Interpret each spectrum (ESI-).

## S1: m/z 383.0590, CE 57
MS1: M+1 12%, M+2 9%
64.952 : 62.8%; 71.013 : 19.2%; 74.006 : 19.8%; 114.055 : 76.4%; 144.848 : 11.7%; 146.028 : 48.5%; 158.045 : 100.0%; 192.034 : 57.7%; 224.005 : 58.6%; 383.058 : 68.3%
Ion formula probably C12H19N2O8S2-. Likely class: Carboxylic acids and derivatives. Eluted at 159 s.
Peak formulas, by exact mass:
64.952 HS2-
71.013 C3H3O2-
74.006 C2H4NS-
114.055 C5H8NO2-
146.028 C5H8NO2S-
158.045 C6H8NO4-
192.034 C6H10NO4S- (loss of C6H9NO4S)
224.005 C6H10NO4S2- (loss of C6H9NO4)
383.058 C12H19N2O8S2- (precursor)

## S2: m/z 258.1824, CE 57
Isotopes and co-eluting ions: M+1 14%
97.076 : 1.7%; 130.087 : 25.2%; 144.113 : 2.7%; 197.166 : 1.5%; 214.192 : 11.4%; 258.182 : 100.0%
[M-H]- of C12H25N3O3; probably H-Lys-Leu-OH, CC(C)CC(NC(=O)C(N)CCCCN)C(=O)O or a near isomer. Likely class: Carboxylic acids and derivatives. Eluted at 168 s.
Peak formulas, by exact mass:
97.076 C5H9N2- (loss of C7H15NO3)
130.087 C6H12NO2- (loss of C6H12N2O)
144.113 C6H14N3O- (loss of C6H10O2)
197.166 C11H21N2O- (loss of CH3NO2)
214.192 C11H24N3O- (loss of CO2)
258.182 C12H24N3O3- (precursor)
Chance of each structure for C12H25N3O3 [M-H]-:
H-Lys-Leu-OH, CC(C)CC(NC(=O)C(N)CCCCN)C(=O)O (38%)
Lysyl-Isoleucine, CCC(C)C(NC(=O)C(N)CCCCN)C(=O)O (14%)
not listed (48%)

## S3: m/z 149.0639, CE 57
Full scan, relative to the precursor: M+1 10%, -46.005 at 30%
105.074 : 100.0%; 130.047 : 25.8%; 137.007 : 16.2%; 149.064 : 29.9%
Ion formula probably C6H13O2S-. A better scan would help confirm this. Eluted at 170 s.
Peak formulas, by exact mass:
105.074 C5H13S- (loss of CO2)
149.064 C6H13O2S- (precursor)

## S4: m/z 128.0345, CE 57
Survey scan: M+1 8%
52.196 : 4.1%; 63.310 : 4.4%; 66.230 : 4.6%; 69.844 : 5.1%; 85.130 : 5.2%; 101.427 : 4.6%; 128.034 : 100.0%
Ion formula C5H6NO3-; adduct and structure open. A better scan would help confirm this. Eluted at 162 s.

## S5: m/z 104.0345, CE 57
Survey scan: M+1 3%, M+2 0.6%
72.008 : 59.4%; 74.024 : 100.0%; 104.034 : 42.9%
[M-H]- of C3H7NO3, probably SERINE, NC(CO)C(=O)O. Likely class: Carboxylic acids and derivatives. A better scan would help confirm this. Eluted at 167 s.
Peak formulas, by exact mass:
72.008 C2H2NO2- (loss of CH4O)
74.024 C2H4NO2- glycinate
104.034 C3H6NO3- (precursor)
Chance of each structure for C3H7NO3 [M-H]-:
SERINE, NC(CO)C(=O)O (86%)
not listed (14%)

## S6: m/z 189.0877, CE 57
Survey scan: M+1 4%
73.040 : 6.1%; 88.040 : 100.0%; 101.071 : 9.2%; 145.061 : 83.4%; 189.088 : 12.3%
[M-H]- of C7H14N2O4; a weak lead is H-thr-ala-oh, CC(NC(=O)C(N)C(C)O)C(=O)O or something close to it. Likely class: Carboxylic acids and derivatives. Eluted at 165 s.
Peak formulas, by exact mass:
73.040 C2H5N2O- (loss of C5H8O3)
88.040 C3H6NO2- (loss of C4H7NO2)
101.071 C4H9N2O- (loss of C3H4O3)
145.061 C5H9N2O3- (loss of C2H4O)
189.088 C7H13N2O4- (precursor)
Chance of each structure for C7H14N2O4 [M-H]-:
H-thr-ala-oh, CC(NC(=O)C(N)C(C)O)C(=O)O (57%)
not listed (43%)

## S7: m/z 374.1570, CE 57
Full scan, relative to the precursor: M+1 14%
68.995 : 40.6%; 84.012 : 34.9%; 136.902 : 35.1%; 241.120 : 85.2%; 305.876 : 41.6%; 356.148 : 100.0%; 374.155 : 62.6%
Ion formula C15H24N3O8-; adduct and structure open. A better scan would help confirm this. Eluted at 164 s.

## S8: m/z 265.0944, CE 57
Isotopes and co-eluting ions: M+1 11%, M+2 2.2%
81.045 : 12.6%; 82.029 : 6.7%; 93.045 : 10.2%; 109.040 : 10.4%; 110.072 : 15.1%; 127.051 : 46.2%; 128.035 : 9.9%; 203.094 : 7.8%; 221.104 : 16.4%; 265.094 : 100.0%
[M-H]- of C11H14N4O4; probably O=C1CCC(C(=O)NC(Cc2cnc[nH]2)C(=O)O)N1 or a near isomer. Likely class: Carboxylic acids and derivatives. Eluted at 166 s.
Peak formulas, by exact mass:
81.045 C4H5N2- (loss of C7H8N2O4)
82.029 C4H4NO- (loss of C7H9N3O3)
93.045 C5H5N2- (loss of C6H8N2O4)
109.040 C5H5N2O- (loss of C6H8N2O3)
110.072 C5H8N3- (loss of C6H5NO4)
127.051 C5H7N2O2- (loss of C6H6N2O2)
128.035 C5H6NO3- (loss of C6H7N3O)
203.094 C10H11N4O- (loss of CH2O3)
221.104 C10H13N4O2- (loss of CO2)
265.094 C11H13N4O4- (precursor)
Chance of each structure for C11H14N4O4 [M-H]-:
O=C1CCC(C(=O)NC(Cc2cnc[nH]2)C(=O)O)N1 (71%)
not listed (29%)

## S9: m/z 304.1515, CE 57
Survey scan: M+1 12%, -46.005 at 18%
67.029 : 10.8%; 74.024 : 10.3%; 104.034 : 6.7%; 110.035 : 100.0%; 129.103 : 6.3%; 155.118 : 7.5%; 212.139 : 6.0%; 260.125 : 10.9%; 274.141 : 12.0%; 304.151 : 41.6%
Ion formula probably C12H22N3O6-. Eluted at 162 s.
Peak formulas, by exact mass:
67.029 C3H3N2-
74.024 C2H4NO2-
104.034 C3H6NO3-
110.035 C4H4N3O- (loss of C8H18O5)
129.103 C6H13N2O- (loss of C6H9NO5)
155.118 C8H15N2O- (loss of C4H7NO5)
212.139 C10H18N3O2- (loss of C2H4O4)
260.125 C10H18N3O5- (loss of C2H4O)
274.141 C11H20N3O5- (loss of CH2O)
304.151 C12H22N3O6- (precursor)

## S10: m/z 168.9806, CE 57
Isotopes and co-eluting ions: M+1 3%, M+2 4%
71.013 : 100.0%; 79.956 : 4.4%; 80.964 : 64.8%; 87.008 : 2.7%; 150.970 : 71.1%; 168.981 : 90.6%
[M-H]- of C3H6O6S, probably 3-sulfolactic acid, O=C(O)C(O)CS(=O)(=O)O. Eluted at 170 s.
Peak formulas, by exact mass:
71.013 C3H3O2- (loss of H2O4S)
80.964 HO3S- (loss of C3H4O3)
150.970 C3H3O5S- (loss of H2O)
168.981 C3H5O6S- (precursor)
Chance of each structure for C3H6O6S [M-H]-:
3-sulfolactic acid, O=C(O)C(O)CS(=O)(=O)O (77%)
not listed (23%)

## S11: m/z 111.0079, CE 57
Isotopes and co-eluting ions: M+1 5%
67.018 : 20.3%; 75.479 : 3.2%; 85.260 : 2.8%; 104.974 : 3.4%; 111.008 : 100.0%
C5H3O3-; most likely C5H4O3 as [M-H]-. No structure assigned. A better scan would help confirm this. Eluted at 160 s.
Peak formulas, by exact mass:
67.018 C4H3O- (loss of CO2)
111.008 C5H3O3- (precursor)
Chance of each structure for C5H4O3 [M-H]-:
Citraconic anhydride, CC1=CC(=O)OC1=O (8%)
2-Furoic acid, O=C(O)c1ccco1 (5%)
4-hydroxy-5-methylidenefuran-2-one, C=C1OC(=O)C=C1O (4%)
3-Furoic acid, O=C(O)c1ccoc1 (3%)
not listed (80%)

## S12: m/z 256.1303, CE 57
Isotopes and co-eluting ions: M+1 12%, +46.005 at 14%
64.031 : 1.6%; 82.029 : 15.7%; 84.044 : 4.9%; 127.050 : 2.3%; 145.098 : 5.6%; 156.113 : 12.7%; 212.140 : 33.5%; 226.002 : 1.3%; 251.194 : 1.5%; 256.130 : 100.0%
[M-H]- of C11H19N3O4; probably PyroGlu-Lys, NCCCCC(NC(=O)C1CCC(=O)N1)C(=O)O or a near isomer. Likely class: Carboxylic acids and derivatives. Eluted at 169 s.
Peak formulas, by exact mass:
82.029 C4H4NO- (loss of C7H14N2O3)
84.044 C4H6NO- (loss of C7H12N2O3)
127.050 C5H7N2O2- (loss of C6H11NO2)
145.098 C6H13N2O2- (loss of C5H5NO2)
156.113 C7H14N3O- (loss of C4H4O3)
212.140 C10H18N3O2- (loss of CO2)
256.130 C11H18N3O4- (precursor)
Chance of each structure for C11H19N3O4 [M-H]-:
PyroGlu-Lys, NCCCCC(NC(=O)C1CCC(=O)N1)C(=O)O (70%)
not listed (30%)

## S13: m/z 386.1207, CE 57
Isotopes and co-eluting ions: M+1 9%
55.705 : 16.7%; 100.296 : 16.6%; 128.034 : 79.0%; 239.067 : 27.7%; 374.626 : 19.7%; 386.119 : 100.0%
Ion formula probably C15H20N3O9-. Eluted at 161 s.
Peak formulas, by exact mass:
128.034 C5H6NO3-
239.067 C10H11N2O5- (loss of C5H9NO4)
386.119 C15H20N3O9- (precursor)

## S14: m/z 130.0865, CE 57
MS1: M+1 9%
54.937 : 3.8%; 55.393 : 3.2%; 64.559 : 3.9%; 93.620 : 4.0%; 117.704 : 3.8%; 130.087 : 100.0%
Ion formula C6H12NO2-; adduct and structure open. Possibly formed in the source. Eluted at 170 s.

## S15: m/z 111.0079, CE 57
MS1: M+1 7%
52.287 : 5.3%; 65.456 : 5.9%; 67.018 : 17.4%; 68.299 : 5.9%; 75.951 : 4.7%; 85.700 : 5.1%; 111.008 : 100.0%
Ion formula C5H3O3-; adduct and structure open. A better scan would help confirm this. Eluted at 164 s.

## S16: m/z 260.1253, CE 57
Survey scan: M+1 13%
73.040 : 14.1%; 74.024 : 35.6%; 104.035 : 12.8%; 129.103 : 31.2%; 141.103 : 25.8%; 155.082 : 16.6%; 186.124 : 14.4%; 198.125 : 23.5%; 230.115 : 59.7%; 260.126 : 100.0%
Precursor loses CH2O to 230.115, C2H2O3 to 186.124. Formula candidates: C10H18N3O5- (93% of fragment height). The first would be C10H19N3O5 as [M-H]-. Under C10H18N3O5-: peaks explained: 230.115 C9H16N3O4-, 198.125 C9H16N3O2-, 186.124 C8H16N3O2-, 155.082 C7H11N2O2-, 141.103 C7H13N2O-, 129.103 C6H13N2O-, 104.035 C3H6NO3-, 74.024 C2H4NO2-, 73.040 C2H5N2O-. Eluted at 164 s.

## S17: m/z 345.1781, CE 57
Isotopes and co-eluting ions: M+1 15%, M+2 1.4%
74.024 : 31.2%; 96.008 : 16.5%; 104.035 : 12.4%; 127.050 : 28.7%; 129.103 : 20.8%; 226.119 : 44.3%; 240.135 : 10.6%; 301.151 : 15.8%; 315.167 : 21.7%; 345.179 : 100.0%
Likely magnesium adduct ion: MgC18H27NO4-. Eluted at 166 s.

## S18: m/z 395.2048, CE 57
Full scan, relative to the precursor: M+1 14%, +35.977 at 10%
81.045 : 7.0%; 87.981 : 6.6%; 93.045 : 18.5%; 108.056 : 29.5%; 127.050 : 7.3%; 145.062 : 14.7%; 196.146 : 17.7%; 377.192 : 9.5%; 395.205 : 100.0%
[M-H]- of C17H28N6O5; a weak lead is CCC(C)C(NC(=O)C(N)Cc1cnc[nH]1)C(=O)NC(CCC(N)=O)C(=O)O or something close to it. Likely class: Polypeptides. Eluted at 170 s.
Peak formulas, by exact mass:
81.045 C4H5N2-
93.045 C5H5N2-
108.056 C5H6N3-
127.050 C5H7N2O2-
145.062 C5H9N2O3-
377.192 C17H25N6O4- (loss of H2O)
395.205 C17H27N6O5- (precursor)
Chance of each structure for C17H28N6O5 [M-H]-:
CC(C)CC(NC(=O)C(N)Cc1cnc[nH]1)C(=O)NC(CCC(N)=O)C(=O)O (7%)
CCC(C)C(NC(=O)C(N)Cc1cnc[nH]1)C(=O)NC(CCC(N)=O)C(=O)O (6%)
not listed (87%)

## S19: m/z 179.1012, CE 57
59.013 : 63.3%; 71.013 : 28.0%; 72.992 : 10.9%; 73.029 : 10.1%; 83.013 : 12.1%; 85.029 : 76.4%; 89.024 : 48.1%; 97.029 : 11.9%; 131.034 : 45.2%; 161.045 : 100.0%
Fragments with one fitting formula: 89.024 C3H5O3-, 73.029 C3H5O2-, 59.013 C2H3O2-. Often a marker: 89.024 (lactate); isomers are possible. The spectrum may be mixed. Eluted at 160 s.

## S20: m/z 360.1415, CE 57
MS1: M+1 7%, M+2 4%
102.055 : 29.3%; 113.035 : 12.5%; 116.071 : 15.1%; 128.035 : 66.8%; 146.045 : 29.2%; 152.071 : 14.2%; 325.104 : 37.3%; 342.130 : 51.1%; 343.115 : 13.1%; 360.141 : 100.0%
[M-H]- of C14H23N3O8; probably Asp-Val-Glu, CC(C)C(NC(=O)C(N)CC(=O)O)C(=O)NC(CCC(=O)O)C(=O)O or a near isomer. Likely class: Polypeptides. Eluted at 169 s.
Peak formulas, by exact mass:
102.055 C4H8NO2-
113.035 C4H5N2O2-
116.071 C5H10NO2-
128.035 C5H6NO3-
146.045 C5H8NO4-
152.071 C8H10NO2-
325.104 C14H17N2O7- (loss of H2O + NH3)
342.130 C14H20N3O7- (loss of H2O)
343.115 C14H19N2O8- (loss of NH3)
360.141 C14H22N3O8- (precursor)
Chance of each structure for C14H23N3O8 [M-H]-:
Asp-Val-Glu, CC(C)C(NC(=O)C(N)CC(=O)O)C(=O)NC(CCC(=O)O)C(=O)O (70%)
not listed (30%)

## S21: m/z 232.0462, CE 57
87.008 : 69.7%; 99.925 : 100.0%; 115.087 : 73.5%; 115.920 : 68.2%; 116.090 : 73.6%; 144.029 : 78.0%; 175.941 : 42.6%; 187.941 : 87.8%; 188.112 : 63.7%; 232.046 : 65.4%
Ion formula C8H10NO7-; adduct and structure open. The spectrum may be mixed. Eluted at 163 s.

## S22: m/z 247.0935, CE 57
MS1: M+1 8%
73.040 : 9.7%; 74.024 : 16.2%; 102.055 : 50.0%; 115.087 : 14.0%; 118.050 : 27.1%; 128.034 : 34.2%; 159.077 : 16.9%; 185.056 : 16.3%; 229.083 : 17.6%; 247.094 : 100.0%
[M-H]- of C9H16N2O6; a weak lead is Thr-Glu, CC(O)C(N)C(=O)NC(CCC(=O)O)C(=O)O or something close to it. Likely class: Carboxylic acids and derivatives. Eluted at 171 s.
Peak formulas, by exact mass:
73.040 C2H5N2O- (loss of C7H10O5)
74.024 C2H4NO2- (loss of C7H11NO4)
102.055 C4H8NO2- (loss of C5H7NO4)
115.087 C5H11N2O- (loss of C4H4O5)
118.050 C4H8NO3- (loss of C5H7NO3)
128.034 C5H6NO3- (loss of C4H9NO3)
159.077 C6H11N2O3- (loss of C3H4O3)
185.056 C7H9N2O4- (loss of C2H6O2)
229.083 C9H13N2O5- (loss of H2O)
247.094 C9H15N2O6- (precursor)
Chance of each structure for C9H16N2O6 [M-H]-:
Thr-Glu, CC(O)C(N)C(=O)NC(CCC(=O)O)C(=O)O (66%)
not listed (34%)

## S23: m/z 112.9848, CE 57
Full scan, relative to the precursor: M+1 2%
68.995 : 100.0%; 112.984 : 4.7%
[M-H]- of C2HF3O2, probably Trifluoroacetic acid, O=C(O)C(F)(F)F. Likely class: Carboxylic acids and derivatives. A better scan would help confirm this. Eluted at 166 s.
Peak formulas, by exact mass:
68.995 CF3- (loss of CO2)
112.984 C2F3O2- (precursor)
Chance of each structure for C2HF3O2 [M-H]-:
Trifluoroacetic acid, O=C(O)C(F)(F)F (78%)
not listed (22%)

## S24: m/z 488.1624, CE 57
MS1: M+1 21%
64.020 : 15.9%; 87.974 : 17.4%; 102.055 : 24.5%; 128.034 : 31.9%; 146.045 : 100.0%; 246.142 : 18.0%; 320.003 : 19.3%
Fragments with one fitting formula: 102.055 C4H8NO2-, 64.020 C4H2N-. Eluted at 172 s.

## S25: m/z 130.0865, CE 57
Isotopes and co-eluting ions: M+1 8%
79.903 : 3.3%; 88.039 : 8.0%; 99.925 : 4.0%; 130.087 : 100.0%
C6H12NO2-; most likely C6H13NO2 as [M-H]-. No structure assigned. Eluted at 161 s.
Peak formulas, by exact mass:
88.039 C3H6NO2- (loss of C3H6)
130.087 C6H12NO2- (precursor)

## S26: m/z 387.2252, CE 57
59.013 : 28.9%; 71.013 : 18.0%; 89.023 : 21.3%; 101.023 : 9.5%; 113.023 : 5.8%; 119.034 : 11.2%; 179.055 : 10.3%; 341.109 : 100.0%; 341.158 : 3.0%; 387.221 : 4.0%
Likely magnesium adduct ion: MgC15H38NO6Cl-. The spectrum may be mixed. Eluted at 173 s.

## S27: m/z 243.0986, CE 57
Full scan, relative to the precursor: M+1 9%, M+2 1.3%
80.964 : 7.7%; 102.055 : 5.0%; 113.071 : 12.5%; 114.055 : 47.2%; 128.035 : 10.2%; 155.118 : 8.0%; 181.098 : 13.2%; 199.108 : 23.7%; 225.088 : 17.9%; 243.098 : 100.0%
[M-H]- of C10H16N2O5; a weak lead is Prolylglutamic acid, O=C(O)CCC(NC(=O)C1CCCN1)C(=O)O or something close to it. Likely class: Carboxylic acids and derivatives. Eluted at 165 s.
Peak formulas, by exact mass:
102.055 C4H8NO2- (loss of C6H7NO3)
113.071 C5H9N2O- (loss of C5H6O4)
114.055 C5H8NO2- (loss of C5H7NO3)
128.035 C5H6NO3- (loss of C5H9NO2)
155.118 C8H15N2O- (loss of C2O4)
181.098 C9H13N2O2- (loss of CH2O3)
199.108 C9H15N2O3- (loss of CO2)
225.088 C10H13N2O4- (loss of H2O)
243.098 C10H15N2O5- (precursor)
Chance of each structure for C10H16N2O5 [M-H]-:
Prolylglutamic acid, O=C(O)CCC(NC(=O)C1CCCN1)C(=O)O (60%)
not listed (40%)

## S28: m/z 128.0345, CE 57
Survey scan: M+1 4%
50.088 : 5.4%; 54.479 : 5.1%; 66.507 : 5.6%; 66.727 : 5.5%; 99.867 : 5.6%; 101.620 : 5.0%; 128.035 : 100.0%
Ion formula C5H6NO3-; adduct and structure open. This ion alone may not settle the call. Eluted at 166 s.

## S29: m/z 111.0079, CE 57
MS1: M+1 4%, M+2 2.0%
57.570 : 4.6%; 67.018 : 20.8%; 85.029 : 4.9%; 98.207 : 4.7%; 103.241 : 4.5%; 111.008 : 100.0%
C5H3O3-; most likely C5H4O3 as [M-H]-. No structure assigned. A better scan would help confirm this. Eluted at 168 s.
Peak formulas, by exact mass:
67.018 C4H3O- (loss of CO2)
111.008 C5H3O3- (precursor)
Chance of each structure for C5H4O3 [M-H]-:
3-Furoic acid, O=C(O)c1ccoc1 (32%)
2-Furoic acid, O=C(O)c1ccco1 (6%)
4-hydroxy-5-methylidenefuran-2-one, C=C1OC(=O)C=C1O (4%)
not listed (58%)

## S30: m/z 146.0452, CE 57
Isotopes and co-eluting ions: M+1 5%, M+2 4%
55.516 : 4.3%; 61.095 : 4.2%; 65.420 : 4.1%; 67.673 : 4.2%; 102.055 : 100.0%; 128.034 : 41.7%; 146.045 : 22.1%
Ion formula C5H8NO4-; adduct and structure open. Likely class: Carboxylic acids and derivatives. Possibly formed in the source. Eluted at 173 s.
Peak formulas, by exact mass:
102.055 C4H8NO2- (loss of CO2)
128.034 C5H6NO3- (loss of H2O)
146.045 C5H8NO4- (precursor)

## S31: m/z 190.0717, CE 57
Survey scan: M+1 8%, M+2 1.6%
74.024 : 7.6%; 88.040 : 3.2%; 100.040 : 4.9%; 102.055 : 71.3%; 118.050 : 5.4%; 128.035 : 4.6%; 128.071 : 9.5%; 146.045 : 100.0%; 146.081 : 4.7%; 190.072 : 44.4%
[M-H]- of C7H13NO5; best candidate, uncertain: N-lactoylthreonine, CC(O)C(=O)NC(C(=O)O)C(C)O. Likely class: Carboxylic acids and derivatives. Eluted at 168 s.
Peak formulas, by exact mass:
74.024 C2H4NO2- (loss of C5H8O3)
100.040 C4H6NO2- (loss of C3H6O3)
102.055 C4H8NO2- (loss of C3H4O3)
118.050 C4H8NO3- (loss of C3H4O2)
128.035 C5H6NO3- (loss of C2H6O2)
128.071 C6H10NO2- (loss of CH2O3)
146.045 C5H8NO4- (loss of C2H4O)
146.081 C6H12NO3- (loss of CO2)
190.072 C7H12NO5- (precursor)
Chance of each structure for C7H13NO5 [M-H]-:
N-lactoylthreonine, CC(O)C(=O)NC(C(=O)O)C(C)O (65%)
not listed (35%)

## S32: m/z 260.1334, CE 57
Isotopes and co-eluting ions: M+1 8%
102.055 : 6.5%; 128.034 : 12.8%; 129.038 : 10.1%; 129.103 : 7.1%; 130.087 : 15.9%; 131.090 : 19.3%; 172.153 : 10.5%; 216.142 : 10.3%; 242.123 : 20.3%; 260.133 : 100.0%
Ion formula C11H19N2O5-; adduct and structure open. The selected precursor is its M+1 isotope peak. Eluted at 158 s.

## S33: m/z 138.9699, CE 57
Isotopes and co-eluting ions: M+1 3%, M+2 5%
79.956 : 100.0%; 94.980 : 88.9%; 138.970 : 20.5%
[M-H]- of C2H4O5S, probably Sulfoacetic acid, O=C(O)CS(=O)(=O)O. Likely class: Organic sulfonic acids and derivatives. Eluted at 162 s.
Peak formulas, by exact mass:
94.980 CH3O3S- (loss of CO2)
138.970 C2H3O5S- (precursor)
Chance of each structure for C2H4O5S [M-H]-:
Sulfoacetic acid, O=C(O)CS(=O)(=O)O (80%)
not listed (20%)

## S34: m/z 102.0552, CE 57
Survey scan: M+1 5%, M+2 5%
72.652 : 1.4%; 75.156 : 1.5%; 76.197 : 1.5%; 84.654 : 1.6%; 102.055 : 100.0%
Ion formula C4H8NO2-; adduct and structure open. Possibly formed in the source. Eluted at 169 s.

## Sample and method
Mass spectrometer: Thermo Q Exactive HF hybrid Orbitrap
Preparation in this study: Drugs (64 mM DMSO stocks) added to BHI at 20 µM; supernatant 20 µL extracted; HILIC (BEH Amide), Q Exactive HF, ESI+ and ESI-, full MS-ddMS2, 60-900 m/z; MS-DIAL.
Run type: medium control
Medium: Brain Heart Infusion
Treatment: vehicle (DMSO)
Material: bacterial growth medium
Dose: 20 µM
Project: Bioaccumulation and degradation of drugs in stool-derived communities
